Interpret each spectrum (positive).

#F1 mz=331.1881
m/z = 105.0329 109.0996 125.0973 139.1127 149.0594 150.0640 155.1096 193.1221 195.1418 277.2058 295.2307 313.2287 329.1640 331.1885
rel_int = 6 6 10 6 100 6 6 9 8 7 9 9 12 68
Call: Assigned ions: 193.1221 C12H17O2+, 149.0594 C9H9O2+, 139.1127 C9H15O+, 105.0329 C7H5O+. Best ion formula, uncertain: C18H28NaO4+. It comes off at 312 s.

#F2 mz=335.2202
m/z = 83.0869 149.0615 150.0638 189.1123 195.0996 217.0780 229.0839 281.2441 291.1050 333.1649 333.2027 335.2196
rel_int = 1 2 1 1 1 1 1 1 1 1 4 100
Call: Composition C18H32NaO4+; not identified further. This scan alone may not settle the call. It comes off at 313 s.

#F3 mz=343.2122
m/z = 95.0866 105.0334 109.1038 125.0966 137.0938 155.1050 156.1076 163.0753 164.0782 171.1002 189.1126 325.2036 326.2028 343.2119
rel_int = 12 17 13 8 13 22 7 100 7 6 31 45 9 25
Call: Ion C18H31O6+, likely [M+H]+ of C18H30O6; structure open. This scan alone may not settle the call. It comes off at 313 s.
Ranked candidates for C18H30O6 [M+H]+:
COC1COC(=O)CCCC(C)C(OC)COC(=O)CC=CC1C, p=0.31
not listed, p=0.69

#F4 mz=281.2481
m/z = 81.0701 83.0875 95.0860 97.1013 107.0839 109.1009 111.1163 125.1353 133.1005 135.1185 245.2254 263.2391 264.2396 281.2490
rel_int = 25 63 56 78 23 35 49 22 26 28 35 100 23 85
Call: Composition C18H33O2+; not identified further. This scan alone may not settle the call. It comes off at 320 s.

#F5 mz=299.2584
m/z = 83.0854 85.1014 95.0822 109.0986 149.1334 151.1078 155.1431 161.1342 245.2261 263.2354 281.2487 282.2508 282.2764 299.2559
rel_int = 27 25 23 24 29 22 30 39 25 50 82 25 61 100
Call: Neutral losses: H2O to 281.2487, 3 H2O to 245.2261. Fragments with one fitting formula: 155.1431 C10H19O+, 85.1014 C6H13+, 83.0854 C6H11+. It comes off at 320 s.

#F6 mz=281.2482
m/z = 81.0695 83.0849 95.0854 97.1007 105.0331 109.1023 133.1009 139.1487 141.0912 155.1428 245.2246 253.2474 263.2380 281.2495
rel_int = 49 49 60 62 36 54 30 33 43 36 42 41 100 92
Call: Fragment formulas: 263.2380 C18H31O+, 141.0912 C8H13O2+, 97.1007 C7H13+, 95.0854 C7H11+, 83.0849 C6H11+, 81.0695 C6H9+. Composition C18H33O2+; not identified further. It comes off at 321 s.

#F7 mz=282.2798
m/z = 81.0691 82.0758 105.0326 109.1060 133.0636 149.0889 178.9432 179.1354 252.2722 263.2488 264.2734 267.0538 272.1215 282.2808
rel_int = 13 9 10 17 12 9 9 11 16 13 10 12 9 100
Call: Best ion formula, uncertain: C18H36NO+. It comes off at 322 s.

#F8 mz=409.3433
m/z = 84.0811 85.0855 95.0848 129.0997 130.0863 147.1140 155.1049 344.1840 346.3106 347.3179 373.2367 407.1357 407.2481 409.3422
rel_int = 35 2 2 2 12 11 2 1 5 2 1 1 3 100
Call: Tentatively the lipid FA 18:2 amide of lysine (C24H44N2O3, [M+H]+). This scan alone may not settle the call. It comes off at 325 s.

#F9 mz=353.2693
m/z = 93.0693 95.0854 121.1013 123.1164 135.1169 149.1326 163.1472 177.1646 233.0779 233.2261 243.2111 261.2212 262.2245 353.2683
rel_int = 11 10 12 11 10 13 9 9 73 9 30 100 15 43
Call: Likely the lipid MG 18:3 (C21H36O4, [M+H]+). It comes off at 326 s.

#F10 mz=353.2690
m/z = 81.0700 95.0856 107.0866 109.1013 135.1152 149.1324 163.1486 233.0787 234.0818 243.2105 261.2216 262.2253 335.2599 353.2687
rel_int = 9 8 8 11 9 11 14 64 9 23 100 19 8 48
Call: Composition C21H37O4+; not identified further. This scan alone may not settle the call. It comes off at 326 s.

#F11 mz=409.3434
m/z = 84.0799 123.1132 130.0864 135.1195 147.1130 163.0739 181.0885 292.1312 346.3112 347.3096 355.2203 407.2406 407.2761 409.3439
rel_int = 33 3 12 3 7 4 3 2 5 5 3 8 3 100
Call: Fragments: 130.0864 C6H12NO2+, 84.0799 C5H10N+. Ion C24H45N2O3+, likely [M+H]+ of C24H44N2O3; structure open. Class: Carboxylic acids and derivatives. It comes off at 327 s.

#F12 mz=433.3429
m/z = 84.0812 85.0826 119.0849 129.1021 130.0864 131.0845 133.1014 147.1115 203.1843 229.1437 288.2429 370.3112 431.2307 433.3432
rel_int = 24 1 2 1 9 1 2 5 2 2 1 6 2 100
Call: Tentatively the lipid FA 20:4 amide of lysine (C26H44N2O3, [M+H]+). This scan alone may not settle the call. It comes off at 327 s.

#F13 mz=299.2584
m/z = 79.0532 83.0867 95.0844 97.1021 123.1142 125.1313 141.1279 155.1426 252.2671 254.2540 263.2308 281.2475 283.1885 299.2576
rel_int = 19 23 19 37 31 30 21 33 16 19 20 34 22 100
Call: Peaks explained: 281.2475 C18H33O2+, 155.1426 C10H19O+, 141.1279 C9H17O+, 97.1021 C7H13+. Composition C18H35O3+; not identified further. It comes off at 327 s.

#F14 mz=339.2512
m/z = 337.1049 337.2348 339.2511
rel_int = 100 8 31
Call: Best ion formula, uncertain: C18H36NaO4+. Much of the strong signal is not assigned to this ion. It comes off at 327 s.

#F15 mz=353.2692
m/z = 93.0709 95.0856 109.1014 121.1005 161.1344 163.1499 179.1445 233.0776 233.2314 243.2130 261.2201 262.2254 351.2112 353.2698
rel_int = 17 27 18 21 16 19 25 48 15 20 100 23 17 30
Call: Ion C21H37O4+, likely [M+H]+ of C21H36O4; structure open. It comes off at 328 s.

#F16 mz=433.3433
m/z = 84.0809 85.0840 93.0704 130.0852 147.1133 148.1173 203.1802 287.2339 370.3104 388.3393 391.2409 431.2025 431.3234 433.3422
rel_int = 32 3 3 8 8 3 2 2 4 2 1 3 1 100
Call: Assigned ions: 147.1133 C6H15N2O2+, 84.0809 C5H10N+. Ion C26H45N2O3+, likely [M+H]+ of C26H44N2O3; structure open. It comes off at 328 s.

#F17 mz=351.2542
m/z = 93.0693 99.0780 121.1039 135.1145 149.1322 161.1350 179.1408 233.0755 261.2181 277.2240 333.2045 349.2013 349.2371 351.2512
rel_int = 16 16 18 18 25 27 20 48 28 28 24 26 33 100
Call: Composition C21H35O4+; not identified further. This scan alone may not settle the call. Much of the strong signal is not assigned to this ion. It comes off at 328 s.

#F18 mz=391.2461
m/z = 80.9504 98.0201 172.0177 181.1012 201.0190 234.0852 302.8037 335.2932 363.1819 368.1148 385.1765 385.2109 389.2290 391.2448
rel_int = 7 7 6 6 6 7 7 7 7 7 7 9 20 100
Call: Best ion formula, uncertain: C21H36NaO5+. This scan alone may not settle the call. It comes off at 329 s.

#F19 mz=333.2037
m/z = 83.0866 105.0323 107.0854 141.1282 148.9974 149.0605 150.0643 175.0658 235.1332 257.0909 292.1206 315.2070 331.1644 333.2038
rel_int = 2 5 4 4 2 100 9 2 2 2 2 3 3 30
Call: Ion C18H30NaO4+, likely [M+Na]+ of C18H30O4; structure open. This ion alone may not settle the call. It comes off at 330 s.

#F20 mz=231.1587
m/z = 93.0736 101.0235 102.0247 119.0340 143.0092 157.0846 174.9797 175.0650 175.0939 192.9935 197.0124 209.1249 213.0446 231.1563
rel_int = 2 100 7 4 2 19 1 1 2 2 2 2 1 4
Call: Tentatively Dibutyl succinate, CCCCOC(=O)CCC(=O)OCCCC (C12H22O4, [M+H]+). This scan alone may not settle the call. It comes off at 331 s.
Ranked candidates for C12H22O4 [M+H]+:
Dibutyl succinate, CCCCOC(=O)CCC(=O)OCCCC, p=0.69
Diisobutyl succinate, CC(C)COC(=O)CCC(=O)OCC(C)C, p=0.04
not listed, p=0.27

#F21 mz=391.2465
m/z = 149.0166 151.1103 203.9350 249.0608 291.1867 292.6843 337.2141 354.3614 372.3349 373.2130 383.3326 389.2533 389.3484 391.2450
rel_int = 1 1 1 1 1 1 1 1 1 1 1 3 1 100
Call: Best ion formula, uncertain: C21H36NaO5+. This scan alone may not settle the call. It comes off at 332 s.

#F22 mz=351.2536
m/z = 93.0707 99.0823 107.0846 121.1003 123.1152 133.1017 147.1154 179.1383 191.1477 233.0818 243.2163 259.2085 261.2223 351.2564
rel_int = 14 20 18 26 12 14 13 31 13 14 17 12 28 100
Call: Fragments with one fitting formula: 133.1017 C10H13+, 93.0707 C7H9+. It comes off at 332 s.

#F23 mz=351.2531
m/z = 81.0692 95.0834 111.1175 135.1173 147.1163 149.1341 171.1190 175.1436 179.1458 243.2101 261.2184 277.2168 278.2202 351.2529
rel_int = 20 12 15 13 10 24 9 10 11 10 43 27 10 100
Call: Best ion formula, uncertain: C21H35O4+. It comes off at 333 s.

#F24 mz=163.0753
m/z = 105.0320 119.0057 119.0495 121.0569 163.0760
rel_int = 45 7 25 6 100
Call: Ion C10H11O2+, likely [M+H]+ of C10H10O2; structure open. It comes off at 335 s.

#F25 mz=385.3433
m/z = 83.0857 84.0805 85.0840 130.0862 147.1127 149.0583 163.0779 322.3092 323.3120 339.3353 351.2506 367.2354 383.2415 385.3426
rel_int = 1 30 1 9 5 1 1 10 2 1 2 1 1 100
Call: Main product ions: 322.3092 C21H40NO+, 147.1127 C6H15N2O2+, 130.0862 C6H12NO2+, 84.0805 C5H10N+. Ion C22H45N2O3+, likely [M+H]+ of C22H44N2O3; structure open. It comes off at 335 s.
Ranked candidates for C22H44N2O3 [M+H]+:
2-amino-6-(hexadecanoylamino)hexanoic acid, CCCCCCCCCCCCCCCC(=O)NCCCCC(N)C(=O)O, p=0.18
Lys-C16:0, CCCCCCCCCCCCCCCC(=O)NC(CCCCN)C(=O)O, p=0.12
not listed, p=0.70

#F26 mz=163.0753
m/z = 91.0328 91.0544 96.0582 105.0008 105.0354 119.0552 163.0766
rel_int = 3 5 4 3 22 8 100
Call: Best ion formula, uncertain: C10H11O2+. It comes off at 336 s.

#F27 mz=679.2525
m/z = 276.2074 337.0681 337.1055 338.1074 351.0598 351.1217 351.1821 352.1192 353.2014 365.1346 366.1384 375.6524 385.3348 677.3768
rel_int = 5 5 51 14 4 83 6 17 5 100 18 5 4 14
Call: Ion C38H40NaO10+, likely [2M+Na]+ of C19H20O5; structure open. Class: Benzene and substituted derivatives. This ion alone may not settle the call. It comes off at 336 s.

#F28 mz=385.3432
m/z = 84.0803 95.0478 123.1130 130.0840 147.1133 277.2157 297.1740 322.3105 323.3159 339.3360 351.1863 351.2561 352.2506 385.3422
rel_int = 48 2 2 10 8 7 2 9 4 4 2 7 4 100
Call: [M+H]+ of C22H44N2O3; a weak lead is Lys-C16:0, CCCCCCCCCCCCCCCC(=O)NC(CCCCN)C(=O)O or something close to it. Class: Carboxylic acids and derivatives. It comes off at 337 s.
Ranked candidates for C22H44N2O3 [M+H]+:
Lys-C16:0, CCCCCCCCCCCCCCCC(=O)NC(CCCCN)C(=O)O, p=0.22
2-amino-6-(hexadecanoylamino)hexanoic acid, CCCCCCCCCCCCCCCC(=O)NCCCCC(N)C(=O)O, p=0.05
not listed, p=0.73

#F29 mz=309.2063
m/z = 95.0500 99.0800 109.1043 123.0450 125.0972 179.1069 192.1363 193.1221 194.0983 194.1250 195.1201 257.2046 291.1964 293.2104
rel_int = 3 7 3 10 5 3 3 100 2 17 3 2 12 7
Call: Likely the lipid FA 18:4;O2 (C18H28O4, [M+H]+). This scan alone may not settle the call. It comes off at 338 s.

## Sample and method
Species: Homo sapiens
Acquired on: maXis
Material: feces
Dataset: Danone fermentation study
